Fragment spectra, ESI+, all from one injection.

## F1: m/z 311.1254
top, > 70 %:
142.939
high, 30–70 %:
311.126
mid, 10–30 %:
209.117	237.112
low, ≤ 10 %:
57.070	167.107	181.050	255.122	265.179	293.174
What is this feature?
Best ion formula, uncertain: C17H20NaO4+. Another ion of the same compound would help confirm this. Some main peaks are unassigned, so the spectrum may be mixed. Elutes at 1061 s.

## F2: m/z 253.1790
top, > 70 %:
98.984
high, 30–70 %:
189.164 [C14H21+]	193.122 [C12H17O2+]	235.169 [C15H23O2+]	253.179 [C15H25O3+ (precursor)]
mid, 10–30 %:
95.085 [C7H11+]	111.080 [C7H11O+]	121.101 [C9H13+]	157.086 [C8H13O3+]	235.112
What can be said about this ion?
Likely formula C15H24O3 ([M+H]+, ion C15H25O3+). Elutes at 1062 s.

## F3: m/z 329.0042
top, > 70 %:
98.984 [C2H4KO2+]
low, ≤ 10 %:
116.995	142.939 [C3H4KS2+]	174.992	176.989 [C6H6KN2S+]	209.081	283.169	311.126	311.164	311.200
Which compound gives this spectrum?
Likely formula C10H14N2O4S2 ([M+K]+, ion C10H14KN2O4S2+). A better scan would help confirm this. Elutes at 1063 s.

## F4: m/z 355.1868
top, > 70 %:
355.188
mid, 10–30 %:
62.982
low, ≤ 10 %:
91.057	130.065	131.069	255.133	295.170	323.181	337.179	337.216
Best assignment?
Composition C20H28NaO4+; not identified further. Another ion of the same compound would help confirm this. Elutes at 1063 s.

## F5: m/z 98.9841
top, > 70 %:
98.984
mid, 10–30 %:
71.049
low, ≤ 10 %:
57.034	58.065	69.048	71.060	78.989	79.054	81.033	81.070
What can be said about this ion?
No formula scored well. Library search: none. Elutes at 1064 s.

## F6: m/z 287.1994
top, > 70 %:
202.058	287.200 [C19H27O2+ (precursor)]
high, 30–70 %:
135.117 [C10H15+]	201.055	269.190 [C19H25O+]
mid, 10–30 %:
95.086 [C7H11+]	107.085 [C8H11+]	109.101 [C8H13+]	149.133 [C11H17+]	241.195 [C18H25+]
What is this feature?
Best ion formula, uncertain: C19H27O2+. Elutes at 1064 s.

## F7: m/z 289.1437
top, > 70 %:
271.169	289.141 [C17H21O4+ (precursor)]
high, 30–70 %:
121.101 [C9H13+]	215.107 [C14H15O2+]	243.174
mid, 10–30 %:
107.086 [C8H11+]	135.117 [C10H15+]	229.122 [C15H17O2+]	229.159	271.205
What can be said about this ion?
Best ion formula, uncertain: C17H21O4+. A better scan would help confirm this. Elutes at 1065 s.

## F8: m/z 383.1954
top, > 70 %:
115.075 [C6H11O2+]
mid, 10–30 %:
69.070 [C5H9+]	167.086 [C13H11+]	234.091 [C16H12NO+]	365.172	365.210
low, ≤ 10 %:
95.086 [C7H11+]	145.101 [C11H13+]	337.215	365.247
What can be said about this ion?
Best ion formula, uncertain: C22H27N2O4+. Elutes at 1066 s.
Candidates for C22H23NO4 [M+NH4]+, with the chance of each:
- 12% N#CC(C(=O)OCCCCCC(=O)O)C(c1ccccc1)c1ccccc1 (in silico)
- 88% something else

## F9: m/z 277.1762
top, > 70 %:
277.178 [C15H26NaO3+ (precursor)]
mid, 10–30 %:
235.169 [C15H23O2+]	245.151 [C14H22NaO2+]
low, ≤ 10 %:
57.070 [C4H9+]	109.101 [C8H13+]	135.117 [C10H15+]	171.138 [C10H19O2+]	217.159 [C15H21O+]	231.174	259.168 [C15H24NaO2+]
What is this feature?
Best ion formula, uncertain: C15H26NaO3+. Elutes at 1067 s.

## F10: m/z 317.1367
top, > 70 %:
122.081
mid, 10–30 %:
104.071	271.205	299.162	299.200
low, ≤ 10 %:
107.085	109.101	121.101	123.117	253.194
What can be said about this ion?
Best ion formula, uncertain: C16H22NaO5+. Another ion of the same compound would help confirm this. Some main peaks are unassigned, so the spectrum may be mixed. Elutes at 1067 s.

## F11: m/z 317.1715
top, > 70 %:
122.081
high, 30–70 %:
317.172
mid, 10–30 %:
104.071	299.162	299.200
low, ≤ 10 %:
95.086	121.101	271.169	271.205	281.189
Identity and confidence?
Best ion formula, uncertain: C17H26NaO4+. A better scan would help confirm this. Elutes at 1068 s.

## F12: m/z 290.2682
top, > 70 %:
290.268 [C16H36NO3+ (precursor)]
mid, 10–30 %:
198.222 [C13H28N+]	272.258 [C16H34NO2+]
low, ≤ 10 %:
57.070 [C4H9+]	122.081 [C4H12NO3+]	186.221 [C12H28N+]	207.796	224.237 [C15H30N+]	242.247 [C15H32NO+]	272.172
Annotation?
[M+H]+ of C16H35NO3; a weak lead is 2-(dodecylamino)-2-(hydroxymethyl)propane-1,3-diol, CCCCCCCCCCCCNC(CO)(CO)CO or something close to it. Elutes at 1068 s.
Candidates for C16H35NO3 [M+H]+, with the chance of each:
- 66% 2-(dodecylamino)-2-(hydroxymethyl)propane-1,3-diol, CCCCCCCCCCCCNC(CO)(CO)CO
- 34% something else

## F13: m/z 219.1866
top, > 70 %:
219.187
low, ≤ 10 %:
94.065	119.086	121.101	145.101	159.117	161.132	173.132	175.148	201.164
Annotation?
Fragments with one fitting formula: 173.132 C13H17+, 161.132 C12H17+, 159.117 C12H15+, 145.101 C11H13+, 121.101 C9H13+, 119.086 C9H11+, 94.065 C6H8N+. No formula scored well. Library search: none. Elutes at 1070 s.

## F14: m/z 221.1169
top, > 70 %:
221.117 [C13H17O3+ (precursor)]
high, 30–70 %:
175.148
mid, 10–30 %:
85.028 [C4H5O2+]	111.080 [C7H11O+]	133.101 [C10H13+]	161.096 [C11H13O+]	161.132	165.055 [C9H9O3+]	175.112 [C12H15O+]	203.143
Annotation?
Composition C13H17O3+; not identified further. Elutes at 1070 s.

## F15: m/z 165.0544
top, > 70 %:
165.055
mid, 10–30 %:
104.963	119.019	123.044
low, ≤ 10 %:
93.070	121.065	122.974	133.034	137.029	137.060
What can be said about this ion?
Composition C9H9O3+; not identified further. A better scan would help confirm this. Elutes at 1071 s.

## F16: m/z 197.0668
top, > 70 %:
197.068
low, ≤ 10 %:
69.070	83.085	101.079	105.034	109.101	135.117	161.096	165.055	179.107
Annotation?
No formula scored well. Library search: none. Elutes at 1072 s.

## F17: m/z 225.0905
top, > 70 %:
197.096 [C14H13O+]
high, 30–70 %:
225.091 [C15H13O2+ (precursor)]
mid, 10–30 %:
105.034 [C7H5O+]	165.070 [C13H9+]
low, ≤ 10 %:
100.112	109.101	147.117	169.101	197.132	207.137
What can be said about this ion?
[M+H-H2O]+ of C15H14O3; best candidate, uncertain: methyl 2-hydroxy-2,2-diphenylacetate, COC(=O)C(O)(c1ccccc1)c1ccccc1. Elutes at 1072 s.
Candidates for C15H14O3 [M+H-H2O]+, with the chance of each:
- 66% methyl 2-hydroxy-2,2-diphenylacetate, COC(=O)C(O)(c1ccccc1)c1ccccc1
- 34% something else

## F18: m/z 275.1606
top, > 70 %:
275.161 [C15H24NaO3+ (precursor)]
low, ≤ 10 %:
133.024	133.101 [C10H13+]	159.117 [C12H15+]	173.132 [C13H17+]	229.158	229.194	239.179	257.153	257.190
What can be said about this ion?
Best ion formula, uncertain: C15H24NaO3+. Another ion of the same compound would help confirm this. Elutes at 1074 s.

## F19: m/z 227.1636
top, > 70 %:
90.977
high, 30–70 %:
121.065 [C8H9O+]	149.132 [C11H17+]
mid, 10–30 %:
89.060	91.054 [C7H7+]	93.070 [C7H9+]	133.101 [C10H13+]	135.117 [C10H15+]	151.112 [C10H15O+]	153.127 [C10H17O+]
Identity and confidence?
Likely formula C13H22O3 ([M+H]+, ion C13H23O3+). Elutes at 1074 s.
Candidates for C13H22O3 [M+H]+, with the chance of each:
- 13% Methyl dihydrojasmonate, CCCCCC1C(=O)CCC1CC(=O)OC
- 87% something else

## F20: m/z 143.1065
top, > 70 %:
97.101 [C7H13+]	143.107 [C8H15O2+ (precursor)]
high, 30–70 %:
59.049 [C3H7O+]
mid, 10–30 %:
55.054 [C4H7+]	57.070 [C4H9+]	71.086 [C5H11+]	73.065 [C4H9O+]	83.085 [C6H11+]	101.060 [C5H9O2+]	128.062
Which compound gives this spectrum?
Likely formula C8H14O2 ([M+H]+, ion C8H15O2+). Elutes at 1075 s.

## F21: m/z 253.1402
top, > 70 %:
98.984	253.141 [C12H22NaO4+ (precursor)]
high, 30–70 %:
111.042 [C4H8NaO2+]	189.164	225.095	235.169
mid, 10–30 %:
95.086 [C7H11+]	109.101 [C8H13+]	121.101 [C9H13+]	175.148
Annotation?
Likely formula C12H22O4 ([M+Na]+, ion C12H22NaO4+). A better scan would help confirm this. Elutes at 1075 s.
Candidates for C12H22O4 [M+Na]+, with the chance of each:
- 10% 3-butanoyloxyoctanoic acid, CCCCCC(CC(=O)O)OC(=O)CCC
- 90% something else

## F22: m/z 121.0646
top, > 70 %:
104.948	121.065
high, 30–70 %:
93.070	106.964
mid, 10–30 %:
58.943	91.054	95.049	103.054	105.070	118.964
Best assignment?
Best ion formula, uncertain: C8H9O+. Elutes at 1077 s.

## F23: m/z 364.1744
top, > 70 %:
364.175 [C19H26NO6+ (precursor)]
mid, 10–30 %:
109.065 [C7H9O+]	168.065 [C8H10NO3+]
low, ≤ 10 %:
95.049 [C6H7O+]	137.060 [C8H9O2+]	152.051 [C11H6N+]	182.081 [C9H12NO3+]	183.089 [C9H13NO3+•]	184.097 [C9H14NO3+]	320.149 [C17H22NO5+]
Which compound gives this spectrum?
Likely formula C19H25NO6 ([M+H]+, ion C19H26NO6+). Elutes at 1077 s.

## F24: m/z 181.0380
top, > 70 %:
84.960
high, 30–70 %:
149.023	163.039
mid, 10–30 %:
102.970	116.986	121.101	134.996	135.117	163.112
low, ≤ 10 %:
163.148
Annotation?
Likely calcium adduct ion: CaC4H13O5+. Elutes at 1077 s.

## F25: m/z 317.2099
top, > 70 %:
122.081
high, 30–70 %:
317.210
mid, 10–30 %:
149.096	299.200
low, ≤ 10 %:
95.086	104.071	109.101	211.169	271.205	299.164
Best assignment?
Best ion formula, uncertain: C20H29O3+. Elutes at 1077 s.

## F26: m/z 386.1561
top, > 70 %:
386.157 [C19H25NNaO6+ (precursor)]
mid, 10–30 %:
371.133 [C18H22NNaO6+•]
low, ≤ 10 %:
90.102	100.873	176.045 [C8H9NaO3+•]	177.195	203.887	233.065 [C10H12NNaO4+•]	240.027 [C11H7NNaO4+]	350.216
Which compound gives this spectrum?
Likely formula C19H25NO6 ([M+Na]+, ion C19H25NNaO6+). Another ion of the same compound would help confirm this. Elutes at 1078 s.

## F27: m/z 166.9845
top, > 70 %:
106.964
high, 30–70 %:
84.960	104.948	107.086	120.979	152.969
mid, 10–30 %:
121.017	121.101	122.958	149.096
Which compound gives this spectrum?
Likely nickel adduct ion: NiC3H9O4+. Elutes at 1078 s.

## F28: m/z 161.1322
top, > 70 %:
161.132 [C12H17+ (precursor)]
mid, 10–30 %:
133.065
low, ≤ 10 %:
81.070 [C6H9+]	96.937	105.070 [C8H9+]	119.085 [C9H11+]	132.959	133.101 [C10H13+]	143.085	146.974
What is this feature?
Composition C12H17+; not identified further. Elutes at 1079 s.
Candidates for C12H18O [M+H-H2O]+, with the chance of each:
- 13% 1-ethenyl-2-methyl-5-prop-1-en-2-ylcyclohex-2-en-1-ol, C=CC1(O)CC(C(=C)C)CC=C1C
- 4% 3-(6,6-dimethyl-2-bicyclo[3.1.1]hept-2-enyl)prop-2-en-1-ol, CC1(C)C2CC=C(C=CCO)C1C2
- 83% something else

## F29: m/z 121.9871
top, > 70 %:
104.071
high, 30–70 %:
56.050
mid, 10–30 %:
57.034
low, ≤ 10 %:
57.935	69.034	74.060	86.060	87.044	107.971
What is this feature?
Reads as inorganic or metal-containing ion. A better scan would help confirm this. Elutes at 1081 s.

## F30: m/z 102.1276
top, > 70 %:
102.128 [C6H16N+ (precursor)]
mid, 10–30 %:
74.096 [C4H12N+]
low, ≤ 10 %:
56.050	57.070 [C4H9+]	58.065 [C3H8N+]	60.045	72.081 [C4H10N+]	74.060	84.044	85.028
What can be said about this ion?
[M+H]+ of C6H15N; best candidate, uncertain: Triethylamine, CCN(CC)CC. Likely class: Organonitrogen compounds. Elutes at 1082 s.
Candidates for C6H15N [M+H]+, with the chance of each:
- 56% Triethylamine, CCN(CC)CC
- 44% something else

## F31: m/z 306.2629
top, > 70 %:
73.065 [C4H9O+]
low, ≤ 10 %:
55.054 [C4H7+]	58.065	91.054	145.122 [C8H17O2+]	169.881	214.244	219.173	274.179	288.138
What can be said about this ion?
Best ion formula, uncertain: C16H36NO4+. Elutes at 1082 s.
Candidates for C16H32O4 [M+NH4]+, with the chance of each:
- 18% 1,6,11,16-tetraoxacycloicosane, C1CCOCCCCOCCCCOCCCCOC1
- 82% something else

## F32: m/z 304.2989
top, > 70 %:
304.300 [C21H38N+ (precursor)]
mid, 10–30 %:
91.054 [C7H7+]	122.081	212.237 [C14H30N+]
low, ≤ 10 %:
56.050 [C3H6N+]	57.070 [C4H9+]	58.065 [C3H8N+]	71.086 [C5H11+]	74.060	104.071
Which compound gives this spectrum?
[M]+ of C21H38N; probably Benzododecinium, CCCCCCCCCCCC[N+](C)(C)Cc1ccccc1 or a near isomer. Elutes at 1083 s.
Candidates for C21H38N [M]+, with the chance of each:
- 89% Benzododecinium, CCCCCCCCCCCC[N+](C)(C)Cc1ccccc1
- 11% something else

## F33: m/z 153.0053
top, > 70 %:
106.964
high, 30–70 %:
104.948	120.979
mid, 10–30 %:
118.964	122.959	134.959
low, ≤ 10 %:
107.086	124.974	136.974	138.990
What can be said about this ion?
Reads as inorganic or metal-containing ion. Elutes at 1083 s.

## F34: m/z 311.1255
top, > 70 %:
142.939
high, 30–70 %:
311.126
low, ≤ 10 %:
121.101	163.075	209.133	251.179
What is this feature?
Best ion formula, uncertain: C17H20NaO4+. Another ion of the same compound would help confirm this. Some main peaks are unassigned, so the spectrum may be mixed. Elutes at 1083 s.

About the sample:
MS platform: Q Exactive HF
Study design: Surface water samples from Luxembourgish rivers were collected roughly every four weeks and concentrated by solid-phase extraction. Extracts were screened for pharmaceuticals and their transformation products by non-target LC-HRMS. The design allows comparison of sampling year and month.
Material: river surface water
Setting: river, Luxembourg monitoring
Method: LC-HRMS Q Exactive HF, positive mode
Extract: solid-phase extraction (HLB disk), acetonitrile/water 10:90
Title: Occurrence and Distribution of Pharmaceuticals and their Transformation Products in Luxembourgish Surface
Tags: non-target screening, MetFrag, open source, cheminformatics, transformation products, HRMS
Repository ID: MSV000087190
